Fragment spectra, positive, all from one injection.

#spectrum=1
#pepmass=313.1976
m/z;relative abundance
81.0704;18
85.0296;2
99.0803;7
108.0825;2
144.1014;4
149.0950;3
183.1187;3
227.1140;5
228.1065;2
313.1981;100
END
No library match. Formula: undetermined. Fragments with one fitting formula: 81.0704 C6H9+. RT = 2.8 min Energy setting: 15.

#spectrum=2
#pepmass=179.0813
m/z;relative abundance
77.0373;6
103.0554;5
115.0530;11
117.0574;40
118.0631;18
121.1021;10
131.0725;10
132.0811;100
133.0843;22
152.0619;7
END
The ion is C9H11N2O2+. RT = 2.8 min Energy setting: 15.

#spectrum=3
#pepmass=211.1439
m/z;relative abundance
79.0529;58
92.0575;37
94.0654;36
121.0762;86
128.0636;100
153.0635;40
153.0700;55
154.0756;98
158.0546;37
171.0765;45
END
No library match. Formula: undetermined. Fragments with one fitting formula: 94.0654 C6H8N+. RT = 2.9 min Energy setting: 15.

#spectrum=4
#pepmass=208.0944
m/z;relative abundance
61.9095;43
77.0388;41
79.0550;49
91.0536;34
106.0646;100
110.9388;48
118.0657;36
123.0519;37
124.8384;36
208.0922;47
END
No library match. Formula: undetermined. Fragments with one fitting formula: 106.0646 C7H8N+, 91.0536 C7H7+, 79.0550 C6H7+. Possible markers: 91.0536 (benzyl or tropylium). RT = 2.9 min Energy setting: 15.

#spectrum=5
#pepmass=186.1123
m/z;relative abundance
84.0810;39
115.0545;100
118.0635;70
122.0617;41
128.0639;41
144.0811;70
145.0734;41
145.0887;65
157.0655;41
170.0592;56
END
Tentative composition C9H16NO3+. Some main peaks are unassigned, so the spectrum may be mixed. RT = 3.0 min Energy setting: 15.

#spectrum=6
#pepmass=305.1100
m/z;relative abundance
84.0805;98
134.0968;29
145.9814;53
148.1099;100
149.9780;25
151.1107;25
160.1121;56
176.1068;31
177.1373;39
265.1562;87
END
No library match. Formula: undetermined. Fragments with one fitting formula: 134.0968 C9H12N+, 84.0805 C5H10N+. Possible markers: 84.0805 (lysine or pipecolate immonium). RT = 3.0 min Energy setting: 15.

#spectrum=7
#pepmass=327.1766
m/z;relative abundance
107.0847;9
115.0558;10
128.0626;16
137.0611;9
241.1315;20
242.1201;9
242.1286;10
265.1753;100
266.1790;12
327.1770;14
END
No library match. Formula: undetermined. Fragments with one fitting formula: 107.0847 C8H11+. RT = 3.0 min Energy setting: 15.

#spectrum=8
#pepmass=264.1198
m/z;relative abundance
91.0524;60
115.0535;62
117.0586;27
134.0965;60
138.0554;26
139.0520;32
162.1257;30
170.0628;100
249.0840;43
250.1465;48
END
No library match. Formula: undetermined. Fragments with one fitting formula: 138.0554 C7H8NO2+, 134.0965 C9H12N+. RT = 3.1 min Energy setting: 15.

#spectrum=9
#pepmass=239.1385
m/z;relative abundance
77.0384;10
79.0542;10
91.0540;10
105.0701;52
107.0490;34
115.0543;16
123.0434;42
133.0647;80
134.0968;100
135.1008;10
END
Ion C12H19N2O3+, likely [M+H]+ of C12H18N2O3; structure open. A better scan would help confirm this. RT = 3.2 min Energy setting: 15.
Annotated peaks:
- 134.0968 = C9H12N+
- 133.0647 = C9H9O+
- 123.0434 = C7H7O2+
- 115.0543 = C9H7+
- 107.0490 = C7H7O+
- 105.0701 = C8H9+
- 91.0540 = C7H7+
- 79.0542 = C6H7+
- 77.0384 = C6H5+
Possible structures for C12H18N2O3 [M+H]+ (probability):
- CC(=O)NC(CCCCn1cccc1)C(=O)O (in silico): 0.19
- other: 0.81

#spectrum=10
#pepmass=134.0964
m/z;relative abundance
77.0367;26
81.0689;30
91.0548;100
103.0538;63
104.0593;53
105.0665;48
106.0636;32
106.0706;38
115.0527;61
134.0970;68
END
The ion is C9H12N+. RT = 3.2 min Energy setting: 15.

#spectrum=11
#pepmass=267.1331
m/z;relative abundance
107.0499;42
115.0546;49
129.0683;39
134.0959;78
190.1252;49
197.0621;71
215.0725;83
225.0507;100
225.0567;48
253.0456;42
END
Tentative composition C13H19N2O4+. The call may need more than this one scan. Some main peaks are unassigned, so the spectrum may be mixed. RT = 3.2 min Energy setting: 15.

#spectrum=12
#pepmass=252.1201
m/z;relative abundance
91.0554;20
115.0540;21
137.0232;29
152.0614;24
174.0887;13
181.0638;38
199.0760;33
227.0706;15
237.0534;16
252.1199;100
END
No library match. Formula: undetermined. RT = 3.2 min Energy setting: 15.

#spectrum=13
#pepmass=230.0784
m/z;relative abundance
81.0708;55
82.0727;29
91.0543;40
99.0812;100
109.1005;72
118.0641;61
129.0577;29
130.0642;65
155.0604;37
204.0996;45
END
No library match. Formula: undetermined. Fragments with one fitting formula: 130.0642 C9H8N+, 99.0812 C6H11O+, 91.0543 C7H7+, 81.0708 C6H9+. Possible markers: 130.0642 (indole methylene), 91.0543 (benzyl or tropylium). RT = 3.2 min Energy setting: 15.

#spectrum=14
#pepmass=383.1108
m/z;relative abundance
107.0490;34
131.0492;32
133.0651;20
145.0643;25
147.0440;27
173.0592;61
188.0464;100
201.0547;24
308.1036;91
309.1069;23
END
Ion C21H19O7+, likely [M+H]+ of C21H18O7; structure open. RT = 3.3 min Energy setting: 15.
Annotated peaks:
- 308.1036 = C19H16O4+•
- 201.0547 = C12H9O3+
- 188.0464 = C11H8O3+•
- 173.0592 = C11H9O2+
- 147.0440 = C9H7O2+
- 145.0643 = C10H9O+
- 133.0651 = C9H9O+
- 131.0492 = C9H7O+
- 107.0490 = C7H7O+

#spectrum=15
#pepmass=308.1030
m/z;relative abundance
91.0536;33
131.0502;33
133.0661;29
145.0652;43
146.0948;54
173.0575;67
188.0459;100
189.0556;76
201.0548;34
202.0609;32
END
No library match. Formula: undetermined. Fragments with one fitting formula: 91.0536 C7H7+. Possible markers: 91.0536 (benzyl or tropylium). RT = 3.3 min Energy setting: 15.

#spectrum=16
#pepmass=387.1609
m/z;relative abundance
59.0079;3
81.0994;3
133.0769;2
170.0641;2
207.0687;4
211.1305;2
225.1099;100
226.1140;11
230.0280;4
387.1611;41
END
Tentative composition C16H28NaO9+. RT = 3.4 min Energy setting: 15.
Annotated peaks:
- 387.1611 = C16H28NaO9+ (precursor)
- 225.1099 = C10H18NaO4+

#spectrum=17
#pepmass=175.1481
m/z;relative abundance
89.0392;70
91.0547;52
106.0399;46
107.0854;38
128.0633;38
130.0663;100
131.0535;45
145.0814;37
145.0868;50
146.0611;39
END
Tentative composition C13H19+. A better scan would help confirm this. RT = 3.4 min Energy setting: 15.

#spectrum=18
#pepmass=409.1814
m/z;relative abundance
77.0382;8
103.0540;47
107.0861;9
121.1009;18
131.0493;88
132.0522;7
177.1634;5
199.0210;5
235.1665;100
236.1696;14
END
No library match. Formula: undetermined. Fragments with one fitting formula: 121.1009 C9H13+, 107.0861 C8H11+, 103.0540 C8H7+, 77.0382 C6H5+. RT = 3.4 min Energy setting: 15.

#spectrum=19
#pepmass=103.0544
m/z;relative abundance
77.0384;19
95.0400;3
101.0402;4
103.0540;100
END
Tentative composition C8H7+. RT = 3.4 min Energy setting: 15.
Annotated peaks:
- 103.0540 = C8H7+ (precursor)
- 77.0384 = C6H5+

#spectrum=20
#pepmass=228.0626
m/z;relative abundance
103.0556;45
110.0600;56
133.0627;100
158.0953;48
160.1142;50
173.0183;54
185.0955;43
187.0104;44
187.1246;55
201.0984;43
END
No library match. Formula: undetermined. RT = 3.4 min Energy setting: 15.

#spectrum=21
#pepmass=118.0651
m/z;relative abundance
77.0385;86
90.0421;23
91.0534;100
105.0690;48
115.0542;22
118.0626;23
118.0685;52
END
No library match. Formula: undetermined. Fragments with one fitting formula: 91.0534 C7H7+, 77.0385 C6H5+. Possible markers: 91.0534 (benzyl or tropylium). RT = 3.5 min Energy setting: 15.

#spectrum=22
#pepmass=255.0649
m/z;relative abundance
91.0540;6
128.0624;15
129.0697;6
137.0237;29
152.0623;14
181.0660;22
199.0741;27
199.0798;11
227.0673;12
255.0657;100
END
The ion is C15H11O4+. RT = 3.5 min Energy setting: 15.

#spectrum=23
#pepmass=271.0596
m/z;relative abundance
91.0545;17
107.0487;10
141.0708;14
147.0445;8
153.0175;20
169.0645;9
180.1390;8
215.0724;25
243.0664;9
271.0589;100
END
The ion is C15H11O5+. RT = 3.5 min Energy setting: 15.

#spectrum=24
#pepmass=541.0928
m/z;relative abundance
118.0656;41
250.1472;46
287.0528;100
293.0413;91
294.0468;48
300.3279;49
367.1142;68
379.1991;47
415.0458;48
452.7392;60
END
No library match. Formula: undetermined. Fragments with one fitting formula: 118.0656 C8H8N+. RT = 3.5 min Energy setting: 15.

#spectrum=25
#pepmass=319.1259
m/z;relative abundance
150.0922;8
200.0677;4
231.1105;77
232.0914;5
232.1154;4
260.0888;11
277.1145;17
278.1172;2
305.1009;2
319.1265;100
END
Ion C14H20N2NaO5+, likely [M+Na]+ of C14H20N2O5; structure open. Another ion of the same compound would help confirm this. RT = 3.6 min Energy setting: 15.
Annotated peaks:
- 319.1265 = C14H20N2NaO5+ (precursor)
- 277.1145 = C12H18N2NaO4+
- 260.0888 = C12H15NNaO4+
- 231.1105 = C11H16N2NaO2+
- 200.0677 = C10H11NNaO2+
- 150.0922 = C9H12NO+

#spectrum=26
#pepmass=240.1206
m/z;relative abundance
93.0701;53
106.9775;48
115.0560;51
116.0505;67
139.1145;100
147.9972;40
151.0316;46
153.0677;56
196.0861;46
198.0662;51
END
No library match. Formula: undetermined. RT = 3.6 min Energy setting: 15.

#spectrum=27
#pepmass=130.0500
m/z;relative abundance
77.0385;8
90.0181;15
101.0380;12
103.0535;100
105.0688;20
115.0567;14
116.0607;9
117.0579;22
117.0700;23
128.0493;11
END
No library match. Formula: undetermined. Fragments with one fitting formula: 77.0385 C6H5+. RT = 3.6 min Energy setting: 15.

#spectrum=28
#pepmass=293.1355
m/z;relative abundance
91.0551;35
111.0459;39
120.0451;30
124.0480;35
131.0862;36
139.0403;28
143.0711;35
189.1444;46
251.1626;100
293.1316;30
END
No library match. Formula: undetermined. Fragments with one fitting formula: 143.0711 C7H11O3+, 131.0862 C10H11+, 91.0551 C7H7+. Possible markers: 91.0551 (benzyl or tropylium). RT = 3.7 min Energy setting: 15.

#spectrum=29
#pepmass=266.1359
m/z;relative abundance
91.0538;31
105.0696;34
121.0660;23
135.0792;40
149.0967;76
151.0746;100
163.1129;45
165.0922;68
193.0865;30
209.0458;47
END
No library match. Formula: undetermined. RT = 3.7 min Energy setting: 15.

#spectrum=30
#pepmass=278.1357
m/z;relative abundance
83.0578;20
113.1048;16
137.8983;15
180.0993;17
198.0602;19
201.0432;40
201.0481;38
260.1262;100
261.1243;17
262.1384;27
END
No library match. Formula: undetermined. Neutral losses: H2O to 260.1262. RT = 3.8 min Energy setting: 15.

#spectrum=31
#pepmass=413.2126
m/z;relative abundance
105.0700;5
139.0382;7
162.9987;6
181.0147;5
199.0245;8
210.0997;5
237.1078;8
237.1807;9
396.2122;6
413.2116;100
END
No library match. Formula candidates: C17H37N2O5S2+ (82% of fragment height). Neutral losses: C6H8O6 to 237.1807. Fragments with one fitting formula: 105.0700 C8H9+. RT = 3.8 min Energy setting: 15.

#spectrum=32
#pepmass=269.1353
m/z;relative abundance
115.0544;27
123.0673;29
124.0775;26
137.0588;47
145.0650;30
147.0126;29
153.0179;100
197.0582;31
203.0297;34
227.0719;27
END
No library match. Formula: undetermined. Fragments with one fitting formula: 115.0544 C9H7+. RT = 3.8 min Energy setting: 15.

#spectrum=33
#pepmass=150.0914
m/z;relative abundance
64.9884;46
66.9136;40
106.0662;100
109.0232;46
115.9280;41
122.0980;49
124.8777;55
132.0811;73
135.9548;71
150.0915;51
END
Tentative composition C9H12NO+. Some main peaks are unassigned, so the spectrum may be mixed. RT = 3.8 min Energy setting: 15.

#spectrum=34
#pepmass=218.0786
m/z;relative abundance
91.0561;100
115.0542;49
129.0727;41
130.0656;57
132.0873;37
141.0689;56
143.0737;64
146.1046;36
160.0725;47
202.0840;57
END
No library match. Formula: undetermined. RT = 3.9 min Energy setting: 15.

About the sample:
Instrument: Waters SYNAPT G2-S
